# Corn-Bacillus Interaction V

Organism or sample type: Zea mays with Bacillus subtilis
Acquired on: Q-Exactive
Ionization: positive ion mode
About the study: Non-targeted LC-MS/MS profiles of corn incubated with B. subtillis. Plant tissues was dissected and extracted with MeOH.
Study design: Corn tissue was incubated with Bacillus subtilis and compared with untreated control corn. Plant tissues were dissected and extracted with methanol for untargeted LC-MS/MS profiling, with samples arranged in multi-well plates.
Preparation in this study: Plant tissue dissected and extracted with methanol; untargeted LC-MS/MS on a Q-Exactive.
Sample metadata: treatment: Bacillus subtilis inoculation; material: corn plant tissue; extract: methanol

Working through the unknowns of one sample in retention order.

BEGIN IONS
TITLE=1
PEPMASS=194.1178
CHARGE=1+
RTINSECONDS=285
107.049 42 C7H7O+
113.964 98
131.974 40
135.044 544 C8H7O2+
136.048 52
150.055 53 C8H8NO2+
178.050 103
194.118 999 C11H16NO2+ precursor
END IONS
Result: Tentative composition C11H16NO2+.

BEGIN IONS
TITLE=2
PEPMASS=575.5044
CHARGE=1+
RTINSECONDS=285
79.055 200 C6H7+
81.070 784 C6H9+
83.086 148 C6H11+
85.102 224 C6H13+
93.071 183 C7H9+
95.085 852 C7H11+
97.102 103 C7H13+
107.086 96 C8H11+
109.101 382 C8H13+
123.118 302
133.102 92 C10H13+
239.239 92
447.355 94
575.503 999 C37H67O4+ precursor
END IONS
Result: Tentative composition C37H67O4+. The call may need more than this one scan.

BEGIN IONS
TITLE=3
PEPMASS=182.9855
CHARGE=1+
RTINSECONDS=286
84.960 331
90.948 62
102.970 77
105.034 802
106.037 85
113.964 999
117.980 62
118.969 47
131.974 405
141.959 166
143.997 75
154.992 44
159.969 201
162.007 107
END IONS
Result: Reads as inorganic or metal-containing ion.

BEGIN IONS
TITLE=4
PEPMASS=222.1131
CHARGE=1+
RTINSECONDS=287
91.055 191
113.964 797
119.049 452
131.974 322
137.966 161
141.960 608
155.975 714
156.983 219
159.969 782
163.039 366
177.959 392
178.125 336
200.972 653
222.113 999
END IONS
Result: Tentative composition C12H16NO3+. This scan alone may not settle the call. Much of the strong signal is not assigned to this ion.

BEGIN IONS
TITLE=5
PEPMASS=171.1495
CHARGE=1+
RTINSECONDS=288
83.086 137 C6H11+
88.953 199
89.071 813 C3H9N2O+
99.004 39
106.964 37
122.019 212
130.967 68
132.005 78
148.977 119
149.943 51
150.014 399
171.149 999 C9H19N2O+ precursor
END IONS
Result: C9H19N2O+; most likely C9H18N2O as [M+H]+. No structure assigned. This scan alone may not settle the call.

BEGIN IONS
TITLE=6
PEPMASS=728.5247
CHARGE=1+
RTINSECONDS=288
79.055 69 C6H7+
81.071 393 C6H9+
93.071 110 C7H9+
95.086 393 C7H11+
97.102 119 C7H13+
105.071 71
109.102 123
112.861 72
169.028 97
356.393 59
599.505 999 C39H67O4+
600.509 591
601.348 68
601.526 240
END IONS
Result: Tentatively the lipid PA 37:4 (C40H71O8P, [M+NH4]+). This scan alone may not settle the call.

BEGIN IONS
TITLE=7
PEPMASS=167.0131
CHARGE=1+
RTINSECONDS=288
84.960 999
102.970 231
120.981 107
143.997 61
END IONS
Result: Reads as inorganic or metal-containing ion.

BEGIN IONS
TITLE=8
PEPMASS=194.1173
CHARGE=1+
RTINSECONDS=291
95.049 650 C6H7O+
113.964 66
121.028 52 C7H5O2+
123.080 107 C8H11O+
135.044 339 C8H7O2+
149.060 211 C9H9O2+
150.054 44 C8H8NO2+
167.070 999
168.074 53
178.050 61
194.118 662 C11H16NO2+ precursor
END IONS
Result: The ion is C11H16NO2+.

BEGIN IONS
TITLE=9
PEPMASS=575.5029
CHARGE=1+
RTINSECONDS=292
79.055 116 C6H7+
81.070 722 C6H9+
83.086 281 C6H11+
85.101 233 C6H13+
93.071 166 C7H9+
95.086 846 C7H11+
97.102 180 C7H13+
109.101 396 C8H13+
121.102 135
123.117 225 C9H15+
133.103 53
135.118 70 C10H15+
239.240 64
575.503 999 C37H67O4+ precursor
END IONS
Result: Tentative composition C37H67O4+. The call may need more than this one scan.

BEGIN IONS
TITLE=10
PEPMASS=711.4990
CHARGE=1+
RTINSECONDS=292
81.070 719 C6H9+
93.070 99 C7H9+
95.086 620 C7H11+
107.086 143 C8H11+
109.102 236 C8H13+
133.102 183 C10H13+
134.983 133
169.028 107
263.239 110
337.277 133
598.501 103
599.506 999
600.510 683 C39H68O4+•
601.521 137 C39H69O4+
END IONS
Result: Tentative composition C40H72O8P+.

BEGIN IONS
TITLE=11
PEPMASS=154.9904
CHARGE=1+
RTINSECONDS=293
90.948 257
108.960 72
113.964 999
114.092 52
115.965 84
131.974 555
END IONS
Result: Reads as inorganic or metal-containing ion.

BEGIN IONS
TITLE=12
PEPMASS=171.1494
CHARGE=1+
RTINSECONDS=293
83.086 118 C6H11+
88.953 118
89.071 783 C3H9N2O+
101.060 35
122.019 150
130.968 42
132.004 55
148.977 104
149.943 39
150.014 203
171.149 999 C9H19N2O+ precursor
END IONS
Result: C9H19N2O+; most likely C9H18N2O as [M+H]+. No structure assigned. This scan alone may not settle the call.

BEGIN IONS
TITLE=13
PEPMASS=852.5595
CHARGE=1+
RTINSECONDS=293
81.070 211 C6H9+
83.086 96 C6H11+
85.102 72 C6H13+
95.087 243 C7H11+
109.102 129
123.118 42
437.193 374 C19H34O9P+
438.196 282
575.503 999 C37H67O4+
576.507 371
577.519 46 C37H69O4+
END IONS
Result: Tentative composition C43H83NO13P+.

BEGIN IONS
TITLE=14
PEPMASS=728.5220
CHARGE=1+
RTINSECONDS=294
81.070 550 C6H9+
93.071 148 C7H9+
95.085 486 C7H11+
107.086 60 C8H11+
109.101 256 C8H13+
121.102 60
133.102 93 C10H13+
147.119 70
169.028 145
263.241 61
447.352 60
599.504 999 C39H67O4+
600.507 509
601.516 283
END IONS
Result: Likely CCCCCC=CCC=CCCCCCCCC(=O)OCC(COP(=O)(O)OC)OC(=O)CCCCCCCC=CCC=CCCCCC or a close isomer (C40H71O8P, [M+NH4]+).
Possible structures for C40H71O8P [M+NH4]+ (probability): CCCCCC=CCC=CCCCCCCCC(=O)OCC(COP(=O)(O)OC)OC(=O)CCCCCCCC=CCC=CCCCCC, p=0.72 | CCC=CCC=CCC=CCCCCCCCCCC(=O)OC(COC(=O)CCCCCCCC=CCCCCCC)COP(=O)(O)OC, p=0.03 | none of these, p=0.25

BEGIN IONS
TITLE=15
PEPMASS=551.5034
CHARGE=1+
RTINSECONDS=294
81.071 405 C6H9+
83.086 271 C6H11+
85.102 368 C6H13+
95.086 541 C7H11+
97.102 89 C7H13+
104.038 64
109.102 291
123.118 98 C9H15+
128.056 55
188.837 59
239.240 173
303.155 75
508.457 368
551.503 999 C35H67O4+ precursor
END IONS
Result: The ion is C35H67O4+. This scan alone may not settle the call.

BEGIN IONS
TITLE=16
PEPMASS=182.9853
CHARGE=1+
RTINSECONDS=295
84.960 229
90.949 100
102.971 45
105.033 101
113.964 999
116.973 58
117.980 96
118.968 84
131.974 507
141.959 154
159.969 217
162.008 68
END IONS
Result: Reads as inorganic or metal-containing ion.

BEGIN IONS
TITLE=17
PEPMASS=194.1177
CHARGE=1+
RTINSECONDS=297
95.049 147 C6H7O+
107.049 41 C7H7O+
113.964 99
131.974 54
135.044 551 C8H7O2+
136.047 61
149.060 61 C9H9O2+
150.055 74 C8H8NO2+
167.070 205
178.050 98
194.118 999 C11H16NO2+ precursor
END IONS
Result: C11H16NO2+; most likely C11H15NO2 as [M+H]+. No structure assigned.

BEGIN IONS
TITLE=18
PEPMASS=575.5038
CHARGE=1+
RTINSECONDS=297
79.055 102 C6H7+
81.070 642 C6H9+
83.086 230 C6H11+
85.101 161 C6H13+
93.070 151 C7H9+
95.086 682 C7H11+
97.101 130 C7H13+
107.085 115 C8H11+
109.101 350 C8H13+
121.101 116 C9H13+
123.117 175 C9H15+
239.238 110 C16H31O+
447.347 112 C28H47O4+
575.503 999 C37H67O4+ precursor
END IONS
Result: Tentative composition C37H67O4+. The call may need more than this one scan.

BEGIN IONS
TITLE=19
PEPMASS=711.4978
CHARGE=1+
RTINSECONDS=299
79.055 134
81.070 582 C6H9+
83.086 130 C6H11+
93.070 233 C7H9+
95.086 589 C7H11+
107.086 151 C8H11+
109.101 273 C8H13+
123.118 137
134.983 144 C3H4O4P+
169.029 137
598.501 113
599.503 999 C39H67O4+
600.508 580
601.526 161
END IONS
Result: Tentatively CCCCCC=CCC=CCCCCCCCC(=O)OCC(COP(=O)(O)OC)OC(=O)CCCCCCCC=CCC=CCCCCC or a related isomer (C40H71O8P, [M+H]+). Likely class: Glycerophospholipids.
Possible structures for C40H71O8P [M+H]+ (probability): CCCCCC=CCC=CCCCCCCCC(=O)OCC(COP(=O)(O)OC)OC(=O)CCCCCCCC=CCC=CCCCCC, p=0.55 | none of these, p=0.45

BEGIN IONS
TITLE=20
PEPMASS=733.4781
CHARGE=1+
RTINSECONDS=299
81.066 62
81.071 254 C6H9+
95.086 106 C7H11+
109.102 77 C8H13+
121.103 61
134.982 999 CH5NaO4P+
184.076 195
447.353 52
599.509 53
621.484 746
622.489 379
623.508 95
718.757 50
719.947 50
END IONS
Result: Tentatively CCCCCC=CCC=CCCCCCCCC(=O)OCC(COP(=O)(O)OC)OC(=O)CCCCCCCC=CCC=CCCCCC or a related isomer (C40H71O8P, [M+Na]+). This scan alone may not settle the call.
Possible structures for C40H71O8P [M+Na]+ (probability): CCCCCC=CCC=CCCCCCCCC(=O)OCC(COP(=O)(O)OC)OC(=O)CCCCCCCC=CCC=CCCCCC, p=0.58 | CCC=CCC=CCC=CCCCCCCCCCC(=O)OC(COC(=O)CCCCCCCC=CCCCCCC)COP(=O)(O)OC, p=0.03 | none of these, p=0.39

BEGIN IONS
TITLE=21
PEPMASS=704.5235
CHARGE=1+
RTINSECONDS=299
81.070 260 C6H9+
83.086 95 C6H11+
85.101 86 C6H13+
93.071 60 C7H9+
95.086 298 C7H11+
97.101 97 C7H13+
107.087 48
109.101 141 C8H13+
121.102 51
123.117 94 C9H15+
169.028 86
575.503 999 C37H67O4+
576.506 463
577.521 80
END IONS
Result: Tentatively CCCCCC=CCC=CCCCCCCCC(=O)OC(COC(=O)CCCCCCCCCCCCCCC)COP(=O)(O)OC or a related isomer (C38H71O8P, [M+NH4]+). Likely class: Glycerophospholipids.
Possible structures for C38H71O8P [M+NH4]+ (probability): CCCCCC=CCC=CCCCCCCCC(=O)OC(COC(=O)CCCCCCCCCCCCCCC)COP(=O)(O)OC, p=0.54 | CCCCCC=CCC=CCCCCCCCC(=O)OCC(COP(=O)(O)OC)OC(=O)CCCCCCCCCCCCCCC (in silico), p=0.04 | CCCCCC=CCCCCCCCC(=O)OCC(COP(=O)(O)OC)OC(=O)CCCCCCCC=CCCCCCCCCC, p=0.03 | none of these, p=0.39

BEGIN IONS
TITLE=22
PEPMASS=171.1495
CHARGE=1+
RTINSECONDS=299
83.086 142 C6H11+
88.953 81
89.071 831 C3H9N2O+
122.019 84
148.979 50
149.942 42
150.014 132
171.149 999 C9H19N2O+ precursor
END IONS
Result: C9H19N2O+; most likely C9H18N2O as [M+H]+. No structure assigned. This scan alone may not settle the call.
Possible structures for C9H18N2O [M+H]+ (probability): 1-Cyclohexyl-3-ethylurea, CCNC(=O)NC1CCCCC1, p=0.11 | none of these, p=0.89

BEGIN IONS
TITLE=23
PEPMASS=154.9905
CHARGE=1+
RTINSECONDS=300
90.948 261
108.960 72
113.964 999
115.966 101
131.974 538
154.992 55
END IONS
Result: Reads as inorganic or metal-containing ion.

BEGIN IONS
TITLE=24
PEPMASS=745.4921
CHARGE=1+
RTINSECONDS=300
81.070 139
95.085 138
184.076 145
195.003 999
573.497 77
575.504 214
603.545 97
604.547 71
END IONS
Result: Fragments with one fitting formula: 95.085 C7H11+, 81.070 C6H9+. Formula: undetermined. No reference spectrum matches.

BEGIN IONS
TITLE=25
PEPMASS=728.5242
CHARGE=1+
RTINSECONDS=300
79.055 86 C6H7+
81.070 412 C6H9+
93.070 113 C7H9+
95.086 357 C7H11+
107.087 72
109.101 207 C8H13+
123.117 108 C9H15+
133.103 75
135.118 65
169.027 132 C4H10O5P+
263.241 85
599.503 999 C39H67O4+
600.507 474
601.517 246
END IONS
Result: Likely CCCCCC=CCC=CCCCCCCCC(=O)OCC(COP(=O)(O)OC)OC(=O)CCCCCCCC=CCC=CCCCCC or a close isomer (C40H71O8P, [M+NH4]+).
Possible structures for C40H71O8P [M+NH4]+ (probability): CCCCCC=CCC=CCCCCCCCC(=O)OCC(COP(=O)(O)OC)OC(=O)CCCCCCCC=CCC=CCCCCC, p=0.72 | CCC=CCC=CCC=CCCCCCCCCCC(=O)OC(COC(=O)CCCCCCCC=CCCCCCC)COP(=O)(O)OC, p=0.03 | none of these, p=0.25

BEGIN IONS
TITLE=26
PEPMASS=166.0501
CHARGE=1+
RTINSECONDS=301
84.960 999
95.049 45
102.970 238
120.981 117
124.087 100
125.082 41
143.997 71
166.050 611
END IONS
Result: Likely calcium adduct ion: CaC2H12N3O3+.

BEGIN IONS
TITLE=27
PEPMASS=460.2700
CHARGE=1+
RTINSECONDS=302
107.087 52
119.086 999 C9H11+
120.089 134
133.065 111 C9H9O+
135.080 235 C9H11O+
324.163 119
END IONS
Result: C26H38NO6+; most likely C26H34O6 as [M+NH4]+. No structure assigned. This scan alone may not settle the call.

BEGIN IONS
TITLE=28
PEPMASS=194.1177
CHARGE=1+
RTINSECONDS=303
95.049 80 C6H7O+
107.049 44 C7H7O+
113.964 123
131.974 69
135.044 576 C8H7O2+
136.048 58
149.060 28 C9H9O2+
150.055 60 C8H8NO2+
167.071 89
178.050 110
194.118 999 C11H16NO2+ precursor
END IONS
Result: C11H16NO2+; most likely C11H15NO2 as [M+H]+. No structure assigned.

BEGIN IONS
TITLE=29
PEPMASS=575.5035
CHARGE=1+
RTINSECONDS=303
79.055 171 C6H7+
81.070 846 C6H9+
83.086 285 C6H11+
85.101 224 C6H13+
93.070 186 C7H9+
95.086 874 C7H11+
97.101 195 C7H13+
109.101 416 C8H13+
121.101 117 C9H13+
123.117 211 C9H15+
239.241 124
263.237 107 C18H31O+
447.346 111 C28H47O4+
575.503 999 C37H67O4+ precursor
END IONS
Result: Tentative composition C37H67O4+. This scan alone may not settle the call.
